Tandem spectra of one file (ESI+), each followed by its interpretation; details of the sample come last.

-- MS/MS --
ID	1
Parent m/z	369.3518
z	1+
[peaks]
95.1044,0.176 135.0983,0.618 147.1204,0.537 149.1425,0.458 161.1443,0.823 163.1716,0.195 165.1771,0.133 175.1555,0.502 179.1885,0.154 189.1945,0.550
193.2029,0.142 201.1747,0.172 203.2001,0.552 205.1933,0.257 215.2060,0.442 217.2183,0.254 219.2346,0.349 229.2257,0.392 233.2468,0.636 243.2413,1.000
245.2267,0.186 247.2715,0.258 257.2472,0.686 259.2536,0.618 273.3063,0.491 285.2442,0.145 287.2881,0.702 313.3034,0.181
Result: Ion formula C27H45+; adduct and structure open. This scan alone may not settle the call. Much of the strong signal is not assigned to this ion. Observed at 29.0 min.

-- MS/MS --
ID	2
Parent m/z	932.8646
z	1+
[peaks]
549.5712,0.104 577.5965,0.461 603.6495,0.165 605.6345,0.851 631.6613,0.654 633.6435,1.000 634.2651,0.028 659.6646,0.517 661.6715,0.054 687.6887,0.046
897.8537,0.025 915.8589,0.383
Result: Best ion formula, uncertain: C59H114NO6+. Observed at 29.1 min.

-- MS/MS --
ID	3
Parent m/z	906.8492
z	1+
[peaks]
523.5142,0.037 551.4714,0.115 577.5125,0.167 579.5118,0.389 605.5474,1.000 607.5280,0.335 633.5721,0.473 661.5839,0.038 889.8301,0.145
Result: Best ion formula, uncertain: C57H112NO6+. Observed at 29.1 min.

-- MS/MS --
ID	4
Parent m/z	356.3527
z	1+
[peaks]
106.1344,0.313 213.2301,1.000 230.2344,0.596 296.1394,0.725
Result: Ion formula C22H46NO2+; adduct and structure open. Much of the strong signal is not assigned to this ion. Observed at 29.1 min.

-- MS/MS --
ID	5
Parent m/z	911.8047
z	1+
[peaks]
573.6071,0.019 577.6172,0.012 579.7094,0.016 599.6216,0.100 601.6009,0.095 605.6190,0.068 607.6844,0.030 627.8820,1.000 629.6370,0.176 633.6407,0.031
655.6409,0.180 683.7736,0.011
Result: Ion formula C57H108NaO6+; adduct and structure open. This scan alone may not settle the call. Much of the strong signal is not assigned to this ion. Observed at 29.1 min.

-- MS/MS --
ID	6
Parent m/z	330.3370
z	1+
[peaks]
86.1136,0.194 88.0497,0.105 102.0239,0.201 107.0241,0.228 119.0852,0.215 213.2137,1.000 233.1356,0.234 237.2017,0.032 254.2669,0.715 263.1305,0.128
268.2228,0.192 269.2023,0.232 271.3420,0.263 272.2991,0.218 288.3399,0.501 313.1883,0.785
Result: Best ion formula, uncertain: C20H44NO2+. Much of the strong signal is not assigned to this ion. Observed at 29.1 min.

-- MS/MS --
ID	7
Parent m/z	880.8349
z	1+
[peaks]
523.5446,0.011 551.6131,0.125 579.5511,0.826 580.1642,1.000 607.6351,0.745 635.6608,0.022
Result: Best ion formula, uncertain: C55H110NO6+. Observed at 29.1 min.

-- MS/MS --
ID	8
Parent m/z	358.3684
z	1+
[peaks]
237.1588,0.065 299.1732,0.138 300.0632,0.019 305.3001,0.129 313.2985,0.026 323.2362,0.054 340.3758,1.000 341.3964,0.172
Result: Best ion formula, uncertain: C22H48NO2+. Observed at 29.2 min.

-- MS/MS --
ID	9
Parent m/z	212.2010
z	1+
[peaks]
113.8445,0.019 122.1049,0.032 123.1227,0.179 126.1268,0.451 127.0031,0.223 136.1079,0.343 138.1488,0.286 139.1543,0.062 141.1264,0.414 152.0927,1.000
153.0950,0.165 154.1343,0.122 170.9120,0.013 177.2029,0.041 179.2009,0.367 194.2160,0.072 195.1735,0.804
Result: Best ion formula, uncertain: C13H26NO+. Much of the strong signal is not assigned to this ion. Observed at 29.2 min.

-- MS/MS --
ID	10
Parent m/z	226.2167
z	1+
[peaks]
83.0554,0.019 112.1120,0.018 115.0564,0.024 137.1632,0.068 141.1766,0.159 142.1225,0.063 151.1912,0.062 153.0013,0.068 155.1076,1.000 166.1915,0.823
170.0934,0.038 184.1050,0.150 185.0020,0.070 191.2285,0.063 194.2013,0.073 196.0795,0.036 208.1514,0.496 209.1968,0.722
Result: Best ion formula, uncertain: C14H28NO+. This scan alone may not settle the call. Much of the strong signal is not assigned to this ion. Observed at 29.3 min.

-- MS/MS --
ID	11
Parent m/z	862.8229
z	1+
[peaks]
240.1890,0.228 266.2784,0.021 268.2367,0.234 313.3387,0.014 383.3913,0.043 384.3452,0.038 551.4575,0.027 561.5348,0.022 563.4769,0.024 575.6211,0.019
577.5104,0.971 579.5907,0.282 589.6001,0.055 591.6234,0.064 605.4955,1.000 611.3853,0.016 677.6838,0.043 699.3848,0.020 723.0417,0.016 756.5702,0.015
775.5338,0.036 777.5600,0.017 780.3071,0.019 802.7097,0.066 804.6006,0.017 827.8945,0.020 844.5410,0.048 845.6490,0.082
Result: Best ion formula, uncertain: C55H108NO5+. Observed at 29.3 min.

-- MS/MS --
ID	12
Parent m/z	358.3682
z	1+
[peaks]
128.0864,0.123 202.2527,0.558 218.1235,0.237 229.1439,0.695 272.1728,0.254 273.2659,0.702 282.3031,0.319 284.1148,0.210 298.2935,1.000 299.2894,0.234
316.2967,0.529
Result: Best ion formula, uncertain: C22H48NO2+. Observed at 29.3 min.

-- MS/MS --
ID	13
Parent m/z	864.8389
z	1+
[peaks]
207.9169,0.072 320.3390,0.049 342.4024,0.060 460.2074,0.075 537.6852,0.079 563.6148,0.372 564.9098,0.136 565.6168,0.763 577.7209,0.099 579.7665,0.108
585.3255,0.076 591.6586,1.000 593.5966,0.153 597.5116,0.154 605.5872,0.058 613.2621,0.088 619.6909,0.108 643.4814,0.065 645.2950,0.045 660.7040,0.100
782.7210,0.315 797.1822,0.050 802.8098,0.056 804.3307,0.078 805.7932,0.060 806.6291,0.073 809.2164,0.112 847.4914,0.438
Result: Best ion formula, uncertain: C55H110NO5+. Observed at 29.4 min.

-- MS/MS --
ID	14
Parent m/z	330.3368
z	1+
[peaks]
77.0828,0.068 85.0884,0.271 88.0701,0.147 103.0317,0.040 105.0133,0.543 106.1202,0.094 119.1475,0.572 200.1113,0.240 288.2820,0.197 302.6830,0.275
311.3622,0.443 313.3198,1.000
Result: Best ion formula, uncertain: C20H44NO2+. Much of the strong signal is not assigned to this ion. Observed at 29.4 min.

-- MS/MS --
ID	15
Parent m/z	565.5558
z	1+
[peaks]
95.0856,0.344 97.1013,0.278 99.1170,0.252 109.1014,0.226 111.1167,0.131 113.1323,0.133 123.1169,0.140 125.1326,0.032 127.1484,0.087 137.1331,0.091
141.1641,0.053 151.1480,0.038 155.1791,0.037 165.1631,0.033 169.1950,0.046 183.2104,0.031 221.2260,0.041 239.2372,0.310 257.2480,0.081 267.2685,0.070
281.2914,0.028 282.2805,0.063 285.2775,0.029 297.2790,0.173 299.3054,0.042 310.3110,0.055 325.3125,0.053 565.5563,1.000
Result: Candidate ion formulas, none certain: C37H73O3+ (score 0.85, explains 87%). Top candidate: [M+H]+ of C37H72O3. Under C37H73O3+: fragments: 297.2790 C19H37O2+, 267.2685 C18H35O+, 257.2480 C16H33O2+, 239.2372 C16H31O+, 221.2260 C16H29+, 183.2104 C13H27+, 169.1950 C12H25+, 165.1631 C12H21+, 155.1791 C11H23+, 151.1480 C11H19+, 141.1641 C10H21+, 137.1331 C10H17+, 127.1484 C9H19+, 125.1326 C9H17+, 123.1169 C9H15+, 113.1323 C8H17+, 111.1167 C8H15+, 109.1014 C8H13+, 99.1170 C7H15+, 97.1013 C7H13+, 95.0856 C7H11+. Observed at 29.4 min.

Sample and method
Species: Homo sapiens
MS platform: LTQ Orbitrap Velos
Study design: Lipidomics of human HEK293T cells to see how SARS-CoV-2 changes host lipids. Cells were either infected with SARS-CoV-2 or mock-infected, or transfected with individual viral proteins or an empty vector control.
Sample: time: 48 h; material: cells; strain: HEK293T; treatment: viral protein N plasmid
Project: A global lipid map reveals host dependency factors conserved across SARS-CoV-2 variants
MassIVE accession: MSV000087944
